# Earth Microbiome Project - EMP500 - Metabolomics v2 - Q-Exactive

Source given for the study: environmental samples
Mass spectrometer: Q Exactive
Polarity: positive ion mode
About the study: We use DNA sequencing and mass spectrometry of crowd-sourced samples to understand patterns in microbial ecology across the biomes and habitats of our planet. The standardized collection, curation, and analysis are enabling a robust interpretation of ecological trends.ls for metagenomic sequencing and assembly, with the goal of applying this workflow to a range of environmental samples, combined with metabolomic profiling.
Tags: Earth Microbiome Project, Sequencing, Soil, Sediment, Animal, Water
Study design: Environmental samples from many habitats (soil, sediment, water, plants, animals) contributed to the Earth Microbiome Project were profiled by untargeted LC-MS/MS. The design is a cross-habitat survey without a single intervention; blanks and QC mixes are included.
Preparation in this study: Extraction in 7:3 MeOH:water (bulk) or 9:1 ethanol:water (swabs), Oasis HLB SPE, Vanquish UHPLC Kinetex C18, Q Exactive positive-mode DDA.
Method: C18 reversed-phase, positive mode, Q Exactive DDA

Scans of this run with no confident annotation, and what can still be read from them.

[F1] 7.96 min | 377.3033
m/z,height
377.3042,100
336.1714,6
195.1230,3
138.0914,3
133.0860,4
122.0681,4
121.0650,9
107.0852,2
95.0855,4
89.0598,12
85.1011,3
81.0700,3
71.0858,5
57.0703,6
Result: Small ions: 121.0650 C8H9O+, 89.0598 C4H9O2+, 57.0703 C4H9+. Commonly read as 89.0598 (polyethylene glycol unit), though other structures fit. No confident formula. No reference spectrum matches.

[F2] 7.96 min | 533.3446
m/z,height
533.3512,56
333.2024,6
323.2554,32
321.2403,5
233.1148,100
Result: No confident formula. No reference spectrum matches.

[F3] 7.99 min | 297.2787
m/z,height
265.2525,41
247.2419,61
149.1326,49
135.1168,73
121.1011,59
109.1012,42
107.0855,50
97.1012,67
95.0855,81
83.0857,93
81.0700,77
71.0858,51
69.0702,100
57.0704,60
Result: Precursor loses CH4O to 265.2525. Tentatively the lipid FA 18:1 methyl ester (C19H36O2, [M+H]+). (p = 0.65)

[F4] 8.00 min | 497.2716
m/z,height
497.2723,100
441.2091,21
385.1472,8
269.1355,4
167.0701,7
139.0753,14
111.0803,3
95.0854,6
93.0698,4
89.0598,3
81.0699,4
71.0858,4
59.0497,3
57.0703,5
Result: Precursor loses C4H8 to 441.2091. Fragments: 441.2091 C20H34NaO9+, 385.1472 C16H26NaO9+, 167.0701 C9H11O3+, 139.0753 C8H11O2+, 95.0854 C7H11+, 57.0703 C4H9+. Ion formula probably C24H42NaO9+. (p = 0.57)

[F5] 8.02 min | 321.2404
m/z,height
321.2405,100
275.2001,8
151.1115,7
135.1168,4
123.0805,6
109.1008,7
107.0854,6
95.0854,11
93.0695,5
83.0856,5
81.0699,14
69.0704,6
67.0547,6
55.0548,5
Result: Main product ions: 275.2001 C18H27O2+, 151.1115 C10H15O+, 95.0854 C7H11+, 81.0699 C6H9+. Ion formula probably C20H33O3+. (p = 0.80)

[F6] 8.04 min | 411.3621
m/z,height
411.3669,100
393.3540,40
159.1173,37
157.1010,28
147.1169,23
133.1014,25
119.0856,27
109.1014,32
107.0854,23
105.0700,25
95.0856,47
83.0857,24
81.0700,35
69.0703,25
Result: Small ions: 109.1014 C8H13+, 95.0856 C7H11+, 81.0700 C6H9+. No confident formula. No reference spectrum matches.

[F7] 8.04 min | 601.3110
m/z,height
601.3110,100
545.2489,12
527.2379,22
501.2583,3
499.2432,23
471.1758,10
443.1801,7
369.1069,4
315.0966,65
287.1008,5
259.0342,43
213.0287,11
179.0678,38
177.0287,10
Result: Precursor loses C4H8 to 545.2489. Fragment formulas: 545.2489 C24H43NaO10P+, 527.2379 C24H41NaO9P+, 499.2432 C23H41NaO8P+, 315.0966 C12H21NaO6P+, 259.0342 C8H13NaO6P+, 179.0678 C8H12NaO3+. C28H51NaO10P+; most likely C28H51O10P as [M+Na]+. No structure assigned. (p = 0.83)

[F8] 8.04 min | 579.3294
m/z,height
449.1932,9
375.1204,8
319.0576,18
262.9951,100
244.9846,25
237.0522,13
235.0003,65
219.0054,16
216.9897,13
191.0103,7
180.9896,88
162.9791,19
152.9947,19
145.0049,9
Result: Ion formula probably C28H52O10P+. (p = 0.67)

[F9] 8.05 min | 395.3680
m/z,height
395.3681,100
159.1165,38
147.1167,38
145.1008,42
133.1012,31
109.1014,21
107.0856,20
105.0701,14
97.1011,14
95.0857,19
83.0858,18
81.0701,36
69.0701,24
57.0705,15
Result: Fragment formulas: 159.1165 C12H15+, 147.1167 C11H15+, 145.1008 C11H13+. C29H47+; most likely C29H50O2 as [M+H-2H2O]+. No structure assigned. Likely class: Steroids and steroid derivatives. (p = 0.86)

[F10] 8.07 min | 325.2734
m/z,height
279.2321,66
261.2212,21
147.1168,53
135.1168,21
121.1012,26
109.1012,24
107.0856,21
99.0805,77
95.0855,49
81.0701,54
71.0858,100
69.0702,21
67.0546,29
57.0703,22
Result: Precursor loses C2H6O to 279.2321. Assigned ions: 279.2321 C18H31O2+, 99.0805 C6H11O+, 81.0701 C6H9+, 71.0858 C5H11+. C20H37O3+; most likely C20H36O3 as [M+H]+. No structure assigned. Likely class: Fatty Acyls. (p = 0.94)

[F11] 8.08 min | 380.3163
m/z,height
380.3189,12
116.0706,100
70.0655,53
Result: Tentatively the lipid FA 18:2 amide of valine (C23H41NO3, [M+H]+). (p = 0.59)

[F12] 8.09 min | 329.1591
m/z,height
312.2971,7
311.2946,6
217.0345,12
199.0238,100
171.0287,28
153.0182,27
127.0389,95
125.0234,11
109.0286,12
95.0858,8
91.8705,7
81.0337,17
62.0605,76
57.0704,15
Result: Fragments: 199.0238 C8H7O6+, 171.0287 C7H7O5+, 153.0182 C7H5O4+, 127.0389 C6H7O3+, 81.0337 C5H5O+, 57.0704 C4H9+. C16H25O7+; most likely C16H24O7 as [M+H]+. No structure assigned. (p = 0.71)

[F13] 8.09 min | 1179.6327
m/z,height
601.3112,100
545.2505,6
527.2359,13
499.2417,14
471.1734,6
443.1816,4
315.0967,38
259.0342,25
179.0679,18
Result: Ion formula C56H102NaO20P2+; adduct and structure open. Another ion of the same compound would help confirm this. Much of the strong signal is not assigned to this ion.

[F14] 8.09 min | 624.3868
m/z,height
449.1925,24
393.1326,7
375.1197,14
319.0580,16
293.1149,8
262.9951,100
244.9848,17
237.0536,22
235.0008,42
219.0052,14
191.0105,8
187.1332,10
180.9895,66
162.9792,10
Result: Peaks explained: 262.9951 C8H8O8P+, 237.0536 C15H9O3+, 235.0008 C7H8O7P+, 180.9895 C4H6O6P+. Ion formula probably C30H59NO10P+. (p = 0.67)

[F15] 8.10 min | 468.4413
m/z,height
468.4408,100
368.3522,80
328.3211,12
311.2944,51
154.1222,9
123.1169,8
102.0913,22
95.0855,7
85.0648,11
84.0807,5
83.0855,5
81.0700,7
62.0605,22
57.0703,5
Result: [M+H]+ of C29H57NO3; probably CCCCCCCCCCCCCCCCCC(=O)OCCN1C(C)(C)CC(O)CC1(C)C or a near isomer. Likely class: Fatty Acyls. (p = 0.71).
Candidates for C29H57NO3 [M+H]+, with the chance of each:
  0.71 CCCCCCCCCCCCCCCCCC(=O)OCCN1C(C)(C)CC(O)CC1(C)C
  0.29 something else

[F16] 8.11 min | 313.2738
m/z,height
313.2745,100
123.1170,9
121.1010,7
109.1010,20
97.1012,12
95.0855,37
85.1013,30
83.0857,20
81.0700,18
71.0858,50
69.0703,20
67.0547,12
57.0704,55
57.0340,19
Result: Probably MG 16:0, C19H38O4, as [M+H-H2O]+. (p = 0.84)

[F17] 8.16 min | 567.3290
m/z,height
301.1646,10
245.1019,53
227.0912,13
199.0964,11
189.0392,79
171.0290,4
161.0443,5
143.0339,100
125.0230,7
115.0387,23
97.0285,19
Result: Ion formula probably C32H48NaO7+. Another ion of the same compound would help confirm this. (p = 0.52)

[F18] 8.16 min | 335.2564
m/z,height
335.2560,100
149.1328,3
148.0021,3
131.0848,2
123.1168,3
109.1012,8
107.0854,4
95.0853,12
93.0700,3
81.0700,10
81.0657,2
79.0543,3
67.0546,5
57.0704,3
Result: C19H36NaO3+; most likely C19H36O3 as [M+Na]+. No structure assigned. Another ion of the same compound would help confirm this. (p = 0.81)

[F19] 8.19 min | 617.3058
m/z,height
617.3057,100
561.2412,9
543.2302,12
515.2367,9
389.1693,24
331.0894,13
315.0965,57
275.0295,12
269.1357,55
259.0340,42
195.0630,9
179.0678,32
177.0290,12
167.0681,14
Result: No confident formula. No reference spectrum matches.

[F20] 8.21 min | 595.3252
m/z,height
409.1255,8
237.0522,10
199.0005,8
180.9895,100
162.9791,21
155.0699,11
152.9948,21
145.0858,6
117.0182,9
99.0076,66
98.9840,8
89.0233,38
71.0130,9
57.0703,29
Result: Ion formula probably C28H52O11P+. (p = 0.65)

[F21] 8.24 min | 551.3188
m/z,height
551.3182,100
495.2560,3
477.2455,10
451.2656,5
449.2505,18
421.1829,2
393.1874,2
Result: Precursor loses C4H8 to 495.2560. C28H48NaO9+; most likely C28H48O9 as [M+Na]+. No structure assigned. Another ion of the same compound would help confirm this. (p = 0.82)

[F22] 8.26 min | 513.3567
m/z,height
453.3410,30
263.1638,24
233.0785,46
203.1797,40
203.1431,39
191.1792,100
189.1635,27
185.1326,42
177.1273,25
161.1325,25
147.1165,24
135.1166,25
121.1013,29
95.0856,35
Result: Ion formula probably C30H50NaO5+. This scan alone may not settle the call. (p = 0.77)

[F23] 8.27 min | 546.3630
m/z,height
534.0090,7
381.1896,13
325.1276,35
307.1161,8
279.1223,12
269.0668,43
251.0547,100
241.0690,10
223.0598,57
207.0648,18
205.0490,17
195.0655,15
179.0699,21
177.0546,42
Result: C28H52NO9+; most likely C28H48O9 as [M+NH4]+. No structure assigned. (p = 0.85)

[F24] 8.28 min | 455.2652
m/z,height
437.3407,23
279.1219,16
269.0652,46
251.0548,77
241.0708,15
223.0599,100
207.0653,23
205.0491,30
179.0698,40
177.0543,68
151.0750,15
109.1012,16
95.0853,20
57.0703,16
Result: Fragment formulas: 269.0652 C12H13O7+, 223.0599 C11H11O5+, 179.0698 C10H11O3+, 177.0543 C10H9O3+. Ion formula probably C24H39O8+. (p = 0.50)

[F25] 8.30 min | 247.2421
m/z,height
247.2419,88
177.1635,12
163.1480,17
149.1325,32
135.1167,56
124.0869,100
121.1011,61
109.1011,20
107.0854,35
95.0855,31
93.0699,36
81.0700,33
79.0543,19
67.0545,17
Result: Ion formula C18H31+; adduct and structure open. (p = 1.00)

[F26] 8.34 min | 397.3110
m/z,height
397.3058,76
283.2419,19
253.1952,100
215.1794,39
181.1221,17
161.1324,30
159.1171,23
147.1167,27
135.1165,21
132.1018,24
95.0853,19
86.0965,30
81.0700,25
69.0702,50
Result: Small ions: 161.1324 C12H17+, 86.0965 C5H12N+, 69.0702 C5H9+. Commonly read as 86.0965 (leucine or isoleucine immonium), though other structures fit. No confident formula. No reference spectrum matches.

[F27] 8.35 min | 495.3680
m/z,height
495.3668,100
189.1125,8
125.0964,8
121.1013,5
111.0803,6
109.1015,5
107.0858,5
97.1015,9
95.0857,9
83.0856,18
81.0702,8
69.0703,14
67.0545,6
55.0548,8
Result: Ion formula probably C29H51O6+. (p = 0.59)

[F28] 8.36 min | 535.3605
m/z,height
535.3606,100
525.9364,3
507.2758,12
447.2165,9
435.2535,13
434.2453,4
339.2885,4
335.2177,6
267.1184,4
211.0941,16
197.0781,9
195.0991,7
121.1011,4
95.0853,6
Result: Ion formula probably C29H52NaO7+. This scan alone may not settle the call.

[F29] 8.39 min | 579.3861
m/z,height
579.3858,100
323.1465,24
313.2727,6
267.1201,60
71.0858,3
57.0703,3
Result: Ion formula probably C31H56NaO8+.
